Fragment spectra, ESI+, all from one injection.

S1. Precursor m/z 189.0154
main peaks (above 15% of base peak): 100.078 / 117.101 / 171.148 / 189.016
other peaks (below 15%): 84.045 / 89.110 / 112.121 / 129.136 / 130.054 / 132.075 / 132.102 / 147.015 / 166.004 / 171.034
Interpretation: Unassigned. Eluted at 0.3 min.

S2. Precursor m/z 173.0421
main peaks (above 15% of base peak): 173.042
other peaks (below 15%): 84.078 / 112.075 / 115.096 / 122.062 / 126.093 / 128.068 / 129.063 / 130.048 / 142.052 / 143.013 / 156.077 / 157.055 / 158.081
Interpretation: No annotation. Eluted at 0.3 min.

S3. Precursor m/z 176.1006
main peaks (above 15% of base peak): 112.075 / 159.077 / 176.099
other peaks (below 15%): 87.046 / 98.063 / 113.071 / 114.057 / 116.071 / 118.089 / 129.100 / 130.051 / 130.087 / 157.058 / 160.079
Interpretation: Unassigned. Eluted at 0.3 min.

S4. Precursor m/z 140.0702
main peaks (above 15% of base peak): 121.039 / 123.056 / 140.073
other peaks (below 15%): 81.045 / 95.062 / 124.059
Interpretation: Fragments with one fitting formula: 81.045 C4H5N2+. Eluted at 0.3 min.

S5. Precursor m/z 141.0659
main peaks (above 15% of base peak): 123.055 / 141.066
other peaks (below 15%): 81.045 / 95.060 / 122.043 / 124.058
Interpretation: Main product ions: 123.055 C6H7N2O+, 95.060 C5H7N2+, 81.045 C4H5N2+. Tentatively imidazole propionate, O=C(O)CCc1c[nH]cn1 (C6H8N2O2, [M+H]+). Likely class: Azoles. Confidence 0.52. Eluted at 0.3 min.
Possible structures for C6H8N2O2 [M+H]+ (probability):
- imidazole propionate, O=C(O)CCc1c[nH]cn1, p=52%
- 2-(1,2-dihydropyrazin-2-yl)acetic acid, O=C(O)CC1C=NC=CN1, p=5%
- other, p=43%

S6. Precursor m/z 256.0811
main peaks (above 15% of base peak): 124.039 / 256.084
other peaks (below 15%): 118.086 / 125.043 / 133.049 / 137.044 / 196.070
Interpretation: Assigned ions: 133.049 C5H9O4+, 124.039 C6H6NO2+. Tentative composition C11H14NO6+. Confidence 0.62. Eluted at 0.4 min.
Possible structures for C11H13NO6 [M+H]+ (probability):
- ribosylnicotinic acid, O=C([O-])c1ccc[n+](C2OC(CO)C(O)C2O)c1, p=12%
- O=C(OC1OC(CO)C(O)C1O)c1cccnc1, p=3%
- other, p=85%

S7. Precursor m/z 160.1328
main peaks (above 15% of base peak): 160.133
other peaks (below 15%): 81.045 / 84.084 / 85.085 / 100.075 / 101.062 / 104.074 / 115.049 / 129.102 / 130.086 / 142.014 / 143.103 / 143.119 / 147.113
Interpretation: Assigned ions: 130.086 C6H12NO2+, 100.075 C5H10NO+. Tentative composition C8H18NO2+. Eluted at 0.4 min.

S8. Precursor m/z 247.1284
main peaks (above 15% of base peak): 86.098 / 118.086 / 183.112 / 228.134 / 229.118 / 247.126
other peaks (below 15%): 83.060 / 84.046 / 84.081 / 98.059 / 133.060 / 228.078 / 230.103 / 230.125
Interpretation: Tentatively H-glu-val-oh, CC(C)C(NC(=O)C(N)CCC(=O)O)C(=O)O or a related isomer (C10H18N2O5, [M+H]+). Likely class: Carboxylic acids and derivatives. Confidence 0.54. Eluted at 0.5 min.
Possible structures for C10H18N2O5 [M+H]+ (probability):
- H-glu-val-oh, CC(C)C(NC(=O)C(N)CCC(=O)O)C(=O)O, p=54%
- gamma-glutamylvaline, CC(C)C(NC(=O)CCC(N)C(=O)O)C(=O)O, p=4%
- other, p=42%

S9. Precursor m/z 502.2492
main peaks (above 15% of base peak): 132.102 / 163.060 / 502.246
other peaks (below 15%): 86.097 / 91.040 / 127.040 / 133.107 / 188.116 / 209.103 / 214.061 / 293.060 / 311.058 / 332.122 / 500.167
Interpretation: Fragments with one fitting formula: 132.102 C6H14NO2+, 91.040 C3H7O3+, 86.097 C5H12N+. Eluted at 0.6 min.

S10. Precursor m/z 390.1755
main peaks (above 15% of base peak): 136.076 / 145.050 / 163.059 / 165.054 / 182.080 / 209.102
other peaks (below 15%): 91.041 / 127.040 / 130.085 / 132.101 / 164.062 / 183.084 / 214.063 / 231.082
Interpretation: Tentative composition C17H28NO9+. This spectrum alone may not be enough to confirm it. Eluted at 0.6 min.

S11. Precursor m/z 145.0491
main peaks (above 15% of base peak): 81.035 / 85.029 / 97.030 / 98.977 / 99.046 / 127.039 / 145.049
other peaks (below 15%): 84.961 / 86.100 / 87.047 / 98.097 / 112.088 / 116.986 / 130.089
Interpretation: Composition C6H9O4+; not identified further. This scan alone may not settle the call. Confidence 0.94. Eluted at 0.6 min.

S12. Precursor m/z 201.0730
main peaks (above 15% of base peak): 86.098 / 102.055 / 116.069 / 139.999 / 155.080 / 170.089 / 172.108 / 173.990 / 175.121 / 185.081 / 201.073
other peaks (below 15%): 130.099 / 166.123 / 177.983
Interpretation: Unknown. Eluted at 0.7 min.

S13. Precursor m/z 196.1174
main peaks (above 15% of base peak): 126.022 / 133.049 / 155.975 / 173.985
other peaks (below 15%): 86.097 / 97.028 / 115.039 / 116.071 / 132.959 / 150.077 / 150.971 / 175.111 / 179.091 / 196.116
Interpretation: Peaks explained: 179.091 C7H15O5+, 150.077 C5H12NO4+, 133.049 C5H9O4+. C7H18NO5+; most likely C7H14O5 as [M+NH4]+. No structure assigned. Confidence 0.77. Eluted at 0.7 min.
Possible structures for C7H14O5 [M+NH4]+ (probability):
- 2-ethoxyoxane-3,4,5-triol, CCOC1OCC(O)C(O)C1O, p=10%
- other, p=90%

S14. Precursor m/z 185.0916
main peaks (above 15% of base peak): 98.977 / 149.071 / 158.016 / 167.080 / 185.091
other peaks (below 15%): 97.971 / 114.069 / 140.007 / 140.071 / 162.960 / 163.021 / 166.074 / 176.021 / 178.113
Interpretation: Peaks explained: 149.071 C8H9N2O+, 140.071 C7H10NO2+. Tentative composition C8H13N2O3+. Eluted at 0.8 min.

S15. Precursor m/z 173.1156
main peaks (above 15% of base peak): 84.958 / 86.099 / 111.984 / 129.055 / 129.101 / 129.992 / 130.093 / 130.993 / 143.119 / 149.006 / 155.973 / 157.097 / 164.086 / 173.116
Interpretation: Fragments with one fitting formula: 129.055 C6H9O3+. Eluted at 0.8 min.

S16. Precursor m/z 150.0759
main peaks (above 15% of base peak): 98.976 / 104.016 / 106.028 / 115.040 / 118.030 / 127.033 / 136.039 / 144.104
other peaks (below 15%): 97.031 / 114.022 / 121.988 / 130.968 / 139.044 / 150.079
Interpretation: No annotation. Eluted at 0.8 min.

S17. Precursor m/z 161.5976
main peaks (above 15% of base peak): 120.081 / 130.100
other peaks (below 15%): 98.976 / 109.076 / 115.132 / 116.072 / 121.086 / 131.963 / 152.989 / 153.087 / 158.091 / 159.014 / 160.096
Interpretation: No confident match or formula. Eluted at 0.8 min.

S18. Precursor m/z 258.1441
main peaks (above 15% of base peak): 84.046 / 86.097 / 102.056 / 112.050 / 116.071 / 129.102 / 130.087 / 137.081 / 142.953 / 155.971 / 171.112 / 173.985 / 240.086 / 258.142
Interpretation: Losses from the precursor: C5H7NO3 to 129.102. Fragments with one fitting formula: 130.087 C6H12NO2+, 116.071 C5H10NO2+, 112.050 C4H6N3O+. Eluted at 0.8 min.

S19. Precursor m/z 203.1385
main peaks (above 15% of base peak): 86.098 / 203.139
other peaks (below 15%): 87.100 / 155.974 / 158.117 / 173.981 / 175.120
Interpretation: Composition C9H19N2O3+; not identified further. This scan alone may not settle the call. Eluted at 0.9 min.

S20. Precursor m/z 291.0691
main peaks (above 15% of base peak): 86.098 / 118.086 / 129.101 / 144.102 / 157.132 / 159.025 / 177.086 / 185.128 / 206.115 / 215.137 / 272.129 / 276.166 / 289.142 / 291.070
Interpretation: Tentative composition C10H12N4NaO5+. This ion alone may not settle the call. Eluted at 1.0 min.

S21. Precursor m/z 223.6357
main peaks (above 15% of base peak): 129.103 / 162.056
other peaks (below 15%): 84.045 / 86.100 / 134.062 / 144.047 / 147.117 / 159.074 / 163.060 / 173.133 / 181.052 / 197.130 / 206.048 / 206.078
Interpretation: No confident match or formula. Eluted at 1.0 min.

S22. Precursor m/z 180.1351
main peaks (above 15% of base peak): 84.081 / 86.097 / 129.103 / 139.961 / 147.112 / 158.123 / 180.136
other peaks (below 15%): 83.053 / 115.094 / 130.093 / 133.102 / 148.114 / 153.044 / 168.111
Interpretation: Fragments with one fitting formula: 86.097 C5H12N+, 84.081 C5H10N+. Commonly read as 86.097 (leucine or isoleucine immonium), 84.081 (lysine or pipecolate immonium), though other structures fit. Eluted at 1.0 min.

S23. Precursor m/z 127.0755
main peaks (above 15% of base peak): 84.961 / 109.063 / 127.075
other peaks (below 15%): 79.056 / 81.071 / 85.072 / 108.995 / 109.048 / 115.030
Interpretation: Tentative composition C7H11O2+. This spectrum alone may not be enough to confirm it. Eluted at 1.0 min.

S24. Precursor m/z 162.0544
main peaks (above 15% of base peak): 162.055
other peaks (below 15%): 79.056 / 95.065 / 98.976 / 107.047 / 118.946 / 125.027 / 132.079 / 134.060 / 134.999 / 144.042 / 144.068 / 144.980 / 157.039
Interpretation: Tentative composition C9H8NO2+. Eluted at 1.0 min.

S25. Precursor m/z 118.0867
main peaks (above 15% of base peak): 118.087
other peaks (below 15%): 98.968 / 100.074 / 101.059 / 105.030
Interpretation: Tentative composition C5H12NO2+. This scan alone may not settle the call. Eluted at 1.0 min.

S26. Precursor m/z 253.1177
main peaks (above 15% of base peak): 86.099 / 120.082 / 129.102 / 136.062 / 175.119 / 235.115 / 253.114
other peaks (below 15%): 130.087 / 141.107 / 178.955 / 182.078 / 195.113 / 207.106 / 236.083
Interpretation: C12H17N2O4+; most likely C12H16N2O4 as [M+H]+. No structure assigned. This scan alone may not settle the call. Confidence 0.78. Eluted at 1.0 min.
Possible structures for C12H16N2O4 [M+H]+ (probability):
- CC(N)C(=O)NC(Cc1ccc(O)cc1)C(=O)O, p=11%
- H-Phe-Ser-OH, NC(Cc1ccccc1)C(=O)NC(CO)C(=O)O, p=4%
- other, p=85%

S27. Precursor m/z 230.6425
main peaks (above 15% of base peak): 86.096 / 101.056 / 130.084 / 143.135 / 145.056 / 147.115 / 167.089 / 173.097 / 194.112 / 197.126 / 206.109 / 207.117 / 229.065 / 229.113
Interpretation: No confident match or formula. Eluted at 1.1 min.

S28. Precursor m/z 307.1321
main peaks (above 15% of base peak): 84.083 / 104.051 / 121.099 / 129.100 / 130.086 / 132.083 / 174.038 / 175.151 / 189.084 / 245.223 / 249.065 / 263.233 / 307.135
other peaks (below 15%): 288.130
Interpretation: Fragments with one fitting formula: 130.086 C6H12NO2+. Eluted at 1.1 min.

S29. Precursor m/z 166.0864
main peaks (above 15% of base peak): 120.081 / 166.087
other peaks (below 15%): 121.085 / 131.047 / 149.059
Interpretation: Tentative composition C9H12NO2+. This scan alone may not settle the call. Confidence 0.89. Eluted at 1.1 min.
Possible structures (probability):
- Cinnamic acid, O=C(O)C=Cc1ccccc1 as [M+NH4]+, p=24%
- Phenylalanine, NC(Cc1ccccc1)C(=O)O as [M+H]+, p=6%
- other, p=70%

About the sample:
Source: Mus musculus
Acquired on: maXis
Preparation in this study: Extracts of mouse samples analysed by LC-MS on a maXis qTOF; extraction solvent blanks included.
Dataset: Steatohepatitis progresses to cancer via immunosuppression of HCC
Tags: HCC, NAFLD, NASH
